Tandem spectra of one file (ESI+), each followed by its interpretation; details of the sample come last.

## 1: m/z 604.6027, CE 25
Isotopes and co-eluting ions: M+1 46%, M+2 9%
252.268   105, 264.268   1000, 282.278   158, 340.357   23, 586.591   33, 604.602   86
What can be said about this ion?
Composition C40H78NO2+; not identified further. Another ion of the same compound would help confirm this. Elutes at 797 s.

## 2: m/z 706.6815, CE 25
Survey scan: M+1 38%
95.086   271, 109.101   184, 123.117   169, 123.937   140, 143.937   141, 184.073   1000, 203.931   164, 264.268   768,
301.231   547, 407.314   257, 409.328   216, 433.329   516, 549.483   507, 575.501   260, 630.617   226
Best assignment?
By mass alone: 123.117 C9H15+, 109.101 C8H13+, 95.086 C7H11+. Elutes at 794 s.

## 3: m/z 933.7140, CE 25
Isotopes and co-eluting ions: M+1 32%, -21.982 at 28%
81.070   31 = C6H9+, 88.113   25, 95.086   35 = C7H11+, 184.073   131 = C9H12O4+•, 247.131   27 = C13H20NaO3+, 333.204   53 = C18H30NaO4+, 335.218   53, 565.384   54,
599.501   27 = C37H68NaO4+, 601.520   25, 602.522   26, 621.485   35 = C39H66NaO4+, 635.461   34, 651.460   59, 653.476   119, 693.501   27,
803.609   42, 804.620   49, 805.596   125 = C49H82NaO7+ (loss of C8H16O), 845.625   568 = C52H86NaO7+ (loss of C5H12O), 915.703   143 = C57H96NaO7+ (loss of H2O), 933.713   1000 = C57H98NaO8+ (precursor)
Best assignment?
Tentative composition C57H98NaO8+. Elutes at 792 s.

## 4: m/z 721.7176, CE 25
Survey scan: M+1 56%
252.268   82 = C17H34N+, 264.268   1000 = C18H34N+, 282.278   128, 301.235   23, 421.329   37, 422.334   53, 423.346   34, 424.349   58,
600.604   36, 602.523   46, 612.608   95, 630.617   395
What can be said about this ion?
Tentative composition C46H93N2O3+. Elutes at 794 s.

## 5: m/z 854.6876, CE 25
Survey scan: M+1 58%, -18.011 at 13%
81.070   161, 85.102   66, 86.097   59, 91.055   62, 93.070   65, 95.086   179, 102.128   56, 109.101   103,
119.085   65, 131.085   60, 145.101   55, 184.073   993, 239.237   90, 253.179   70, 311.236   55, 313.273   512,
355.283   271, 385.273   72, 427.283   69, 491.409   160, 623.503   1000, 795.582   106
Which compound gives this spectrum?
A weak lead: PC O-42:4, C50H94NO7P, [M+H]+. The selected precursor is its M+2 isotope peak. Elutes at 794 s.

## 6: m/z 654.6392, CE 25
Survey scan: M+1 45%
95.086   34, 252.268   26, 264.268   228 = C18H34N+, 265.251   69, 282.278   360 = C18H36NO+, 300.289   328 = C18H38NO2+, 318.300   143 = C18H40NO3+, 354.371   115,
618.618   156 = C41H80NO2+ (loss of 2 H2O), 636.628   1000 = C41H82NO3+ (loss of H2O), 654.638   164 = C41H84NO4+ (precursor)
What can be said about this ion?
Likely the lipid Cer 41:0;O3 (C41H83NO4, [M+H]+). Elutes at 794 s.

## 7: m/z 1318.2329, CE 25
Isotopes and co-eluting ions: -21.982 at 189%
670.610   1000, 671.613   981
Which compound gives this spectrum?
Composition C84H162N2NaO6+; not identified further. Another ion of the same compound would help confirm this. Some main peaks are unassigned, so the spectrum may be mixed. Elutes at 794 s.

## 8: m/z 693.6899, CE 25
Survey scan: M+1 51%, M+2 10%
81.070   26, 95.086   30, 252.268   97 = C17H34N+, 253.271   22, 264.268   1000 = C18H34N+, 265.271   229, 282.278   137, 283.282   40,
337.273   107 = C21H37O3+, 338.276   92, 395.352   91 = C25H47O3+, 396.355   110, 600.604   20, 612.606   67 = C42H78NO+ (loss of C2H11NO2), 613.608   46, 630.617   225 = C42H80NO2+ (loss of C2H9NO),
631.621   207, 658.585   164
What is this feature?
A weak lead: Cer 44:2;O2, C44H85NO3, [M+NH4]+. Elutes at 794 s.

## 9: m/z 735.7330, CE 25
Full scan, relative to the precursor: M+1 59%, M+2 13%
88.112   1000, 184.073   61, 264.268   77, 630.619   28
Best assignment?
By mass alone: 88.112 C5H14N+. Formula candidates: C47H95N2O3+, score 0.30. Elutes at 792 s.

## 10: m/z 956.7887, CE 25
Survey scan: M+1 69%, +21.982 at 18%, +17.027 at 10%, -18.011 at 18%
81.070   485 = C6H9+, 88.112   1000, 93.070   262 = C7H9+, 95.086   445 = C7H11+, 102.128   248, 107.086   199 = C8H11+, 109.102   314 = C8H13+, 121.101   242 = C9H13+,
123.117   202 = C9H15+, 133.102   207 = C10H13+, 135.117   192 = C10H15+, 147.116   188 = C11H15+, 263.236   174, 264.268   424 = C18H34N+, 277.216   330 = C18H29O2+, 293.212   177 = C18H29O3+,
337.274   209 = C21H37O3+, 597.485   186, 599.502   678, 613.484   660 = C39H65O5+, 922.711   171, 938.708   198
Which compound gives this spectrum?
Tentative composition C59H106NO8+. Elutes at 791 s.

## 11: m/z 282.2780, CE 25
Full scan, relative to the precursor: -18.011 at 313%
81.070   24 = C6H9+, 83.086   41 = C6H11+ (loss of C12H25NO), 85.101   12 = C6H13+ (loss of C12H23NO), 93.070   10 = C7H9+ (loss of C11H27NO), 95.086   33 = C7H11+ (loss of C11H25NO), 97.101   30 = C7H13+ (loss of C11H23NO), 100.076   11 = C5H10NO+ (loss of C13H26), 107.085   10 = C8H11+ (loss of C10H25NO),
109.101   20 = C8H13+ (loss of C10H23NO), 111.080   14 = C7H11O+ (loss of C11H25N), 111.117   17 = C8H15+ (loss of C10H21NO), 114.091   15 = C6H12NO+ (loss of C12H24), 121.101   21 = C9H13+ (loss of C9H23NO), 123.116   10 = C9H15+ (loss of C9H21NO), 135.117   25 = C10H15+ (loss of C8H21NO), 149.132   16,
163.147   8, 247.242   38 = C18H31+ (loss of H2O + NH3), 252.268   50, 264.268   56, 265.252   38 = C18H33O+ (loss of NH3), 282.278   1000 = C18H36NO+ (precursor)
Identity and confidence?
Likely the lipid SPB 18:1;O2 (C18H37NO2, [M+H-H2O]+). Elutes at 796 s.

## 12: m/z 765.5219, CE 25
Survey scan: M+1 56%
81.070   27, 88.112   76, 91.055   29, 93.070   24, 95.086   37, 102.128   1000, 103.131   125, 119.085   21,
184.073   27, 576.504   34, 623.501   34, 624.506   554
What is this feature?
Likely the lipid PE 38:6 (C43H74NO8P, [M+H]+). The selected precursor is its M+1 isotope peak. Elutes at 788 s.

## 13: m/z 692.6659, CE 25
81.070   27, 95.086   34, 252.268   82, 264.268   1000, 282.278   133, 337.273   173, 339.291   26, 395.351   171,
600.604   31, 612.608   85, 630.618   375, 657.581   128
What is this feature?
Formula candidates: C43H86N3O3+, score 0.11. Elutes at 796 s.

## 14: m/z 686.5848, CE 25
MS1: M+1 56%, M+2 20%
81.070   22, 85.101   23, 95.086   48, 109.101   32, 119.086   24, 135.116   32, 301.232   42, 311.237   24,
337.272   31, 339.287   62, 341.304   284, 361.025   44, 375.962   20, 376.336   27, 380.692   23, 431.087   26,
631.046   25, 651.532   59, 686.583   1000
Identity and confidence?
Tentative composition C42H81KNO3+. Another ion of the same compound would help confirm this. Elutes at 793 s.

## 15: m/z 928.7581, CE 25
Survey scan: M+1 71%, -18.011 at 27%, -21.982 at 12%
79.055   212 = C6H7+, 81.070   646 = C6H9+, 93.070   305 = C7H9+, 95.086   619 = C7H11+, 107.086   232 = C8H11+, 109.101   396 = C8H13+, 121.101   317 = C9H13+, 123.117   213 = C9H15+,
133.101   225 = C10H13+, 135.117   255 = C10H15+, 149.132   218 = C11H17+, 261.221   247 = C18H29O+, 277.216   309 = C18H29O2+, 293.210   1000 = C18H29O3+, 337.272   224, 597.487   611 = C39H65O4+,
599.502   814 = C39H67O4+, 601.518   526 = C39H69O4+, 613.482   432 = C39H65O5+, 629.474   466, 631.490   458, 877.727   311
Which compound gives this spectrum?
Tentative composition C57H102NO8+. Elutes at 793 s.

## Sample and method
Acquired on: Thermo Q Exactive Plus Orbitrap
Run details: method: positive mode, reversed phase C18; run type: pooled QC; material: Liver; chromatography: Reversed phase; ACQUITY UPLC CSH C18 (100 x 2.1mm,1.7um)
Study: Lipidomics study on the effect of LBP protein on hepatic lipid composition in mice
